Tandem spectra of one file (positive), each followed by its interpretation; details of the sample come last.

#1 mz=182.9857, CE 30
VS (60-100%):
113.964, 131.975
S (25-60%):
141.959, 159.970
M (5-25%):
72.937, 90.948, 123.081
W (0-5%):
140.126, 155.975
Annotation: Reads as inorganic or metal-containing ion. Observed at 12.1 min.

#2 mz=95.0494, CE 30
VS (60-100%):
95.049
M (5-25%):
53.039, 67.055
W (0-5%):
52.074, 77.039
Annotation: Likely formula C6H6O ([M+H]+, ion C6H7O+). Observed at 12.1 min.
Fragment ions: 95.049 = C6H7O+ (precursor); 77.039 = C6H5+ (loss of H2O); 67.055 = C5H7+ (loss of CO); 53.039 = C4H5+ (loss of C2H2O)
Candidates for C6H6O [M+H]+, with the chance of each: Phenol, Oc1ccccc1, p=0.42; something else, p=0.58

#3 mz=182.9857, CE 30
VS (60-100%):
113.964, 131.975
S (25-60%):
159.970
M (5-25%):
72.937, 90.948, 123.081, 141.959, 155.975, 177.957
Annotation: Reads as inorganic or metal-containing ion. Observed at 12.1 min.

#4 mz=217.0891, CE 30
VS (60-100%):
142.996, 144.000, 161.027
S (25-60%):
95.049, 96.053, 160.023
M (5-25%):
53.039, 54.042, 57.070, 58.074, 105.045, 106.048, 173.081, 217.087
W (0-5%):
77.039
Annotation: Reads as magnesium adduct ion (MgC4H16N3O4Na+). Observed at 12.1 min.

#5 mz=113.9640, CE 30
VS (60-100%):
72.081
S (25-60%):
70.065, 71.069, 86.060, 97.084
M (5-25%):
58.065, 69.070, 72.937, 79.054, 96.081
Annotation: No confident match or formula. The spectrum may be mixed. Observed at 12.0 min.

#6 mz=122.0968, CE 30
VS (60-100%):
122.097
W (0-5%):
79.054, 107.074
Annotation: Likely formula C8H11N ([M+H]+, ion C8H12N+). This scan alone may not settle the call. Observed at 12.1 min.
Fragment ions: 122.097 = C8H12N+ (precursor); 107.074 = C7H9N+•; 79.054 = C6H7+ (loss of C2H5N)
Candidates for C8H11N [M+H]+, with the chance of each: 5-Ethyl-2-methylpyridine, CCc1ccc(C)nc1, p=0.33; 2,4-Dimethylaniline, Cc1ccc(N)c(C)c1, p=0.08; 2,4,6-Trimethylpyridine, Cc1cc(C)nc(C)c1, p=0.07; something else, p=0.52

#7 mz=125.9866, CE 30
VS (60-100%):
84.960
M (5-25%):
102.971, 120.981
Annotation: Reads as calcium adduct ion (CaC3H4NO2+). Observed at 12.1 min.

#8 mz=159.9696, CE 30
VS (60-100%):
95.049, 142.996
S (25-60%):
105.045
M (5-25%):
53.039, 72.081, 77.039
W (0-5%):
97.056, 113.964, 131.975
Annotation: Unassigned. The spectrum may be mixed. Observed at 12.1 min.

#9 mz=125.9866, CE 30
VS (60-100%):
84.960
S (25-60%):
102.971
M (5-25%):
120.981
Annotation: Reads as calcium adduct ion (CaC3H4NO2+). Observed at 12.1 min.

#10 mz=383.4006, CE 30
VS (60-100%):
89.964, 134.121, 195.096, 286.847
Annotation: Tentative composition C24H51N2O+. This scan alone may not settle the call. Much of the strong signal is not assigned to this ion. Observed at 12.1 min.

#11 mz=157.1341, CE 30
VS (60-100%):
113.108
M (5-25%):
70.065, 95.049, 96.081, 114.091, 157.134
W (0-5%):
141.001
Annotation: Likely formula C8H16N2O ([M+H]+, ion C8H17N2O+). Observed at 12.1 min.
Fragment ions: 157.134 = C8H17N2O+ (precursor); 114.091 = C6H12NO+ (loss of C2H5N); 113.108 = C6H13N2+ (loss of C2H4O); 96.081 = C6H10N+ (loss of C2H7NO); 70.065 = C4H8N+ (loss of C4H9NO)

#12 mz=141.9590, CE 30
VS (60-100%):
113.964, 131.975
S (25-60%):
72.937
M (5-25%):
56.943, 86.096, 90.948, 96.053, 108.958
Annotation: Reads as inorganic or metal-containing ion. Observed at 12.1 min.

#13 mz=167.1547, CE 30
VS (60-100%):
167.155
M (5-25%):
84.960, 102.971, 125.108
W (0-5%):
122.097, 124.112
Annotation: Ion formula C10H19N2+; adduct and structure open. This scan alone may not settle the call. The spectrum may be mixed. Observed at 12.1 min.

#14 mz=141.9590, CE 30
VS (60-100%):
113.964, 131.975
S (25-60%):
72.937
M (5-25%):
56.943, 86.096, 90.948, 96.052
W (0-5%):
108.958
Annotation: Reads as inorganic or metal-containing ion. Observed at 12.1 min.

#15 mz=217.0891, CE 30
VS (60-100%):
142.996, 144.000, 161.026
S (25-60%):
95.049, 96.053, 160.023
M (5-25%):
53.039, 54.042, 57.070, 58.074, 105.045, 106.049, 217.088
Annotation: Reads as magnesium adduct ion (MgC4H16N3O4Na+). Observed at 12.0 min.

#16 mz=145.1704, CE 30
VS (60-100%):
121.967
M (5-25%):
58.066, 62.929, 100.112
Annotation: Tentative composition C8H21N2+. Much of the strong signal is not assigned to this ion. The spectrum may be mixed. Observed at 12.0 min.

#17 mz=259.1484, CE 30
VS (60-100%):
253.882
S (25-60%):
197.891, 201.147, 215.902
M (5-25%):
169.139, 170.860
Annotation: Reads as inorganic or metal-containing ion. This scan alone may not settle the call. Observed at 12.1 min.

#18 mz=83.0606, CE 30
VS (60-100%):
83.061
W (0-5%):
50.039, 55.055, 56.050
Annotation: Likely formula C4H6N2 ([M+H]+, ion C4H7N2+). Observed at 12.1 min.

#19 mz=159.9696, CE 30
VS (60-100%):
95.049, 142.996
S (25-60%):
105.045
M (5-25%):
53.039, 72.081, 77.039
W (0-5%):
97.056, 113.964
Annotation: Unknown. Observed at 12.1 min.

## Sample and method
Sample origin: Homo sapiens
Mass spectrometer: Thermo Q Exactive Plus Orbitrap
Method: HILIC, positive mode
Material: jejunum lumen supernatant
Time: time point 13
Run details: factor: Time point 13
Study: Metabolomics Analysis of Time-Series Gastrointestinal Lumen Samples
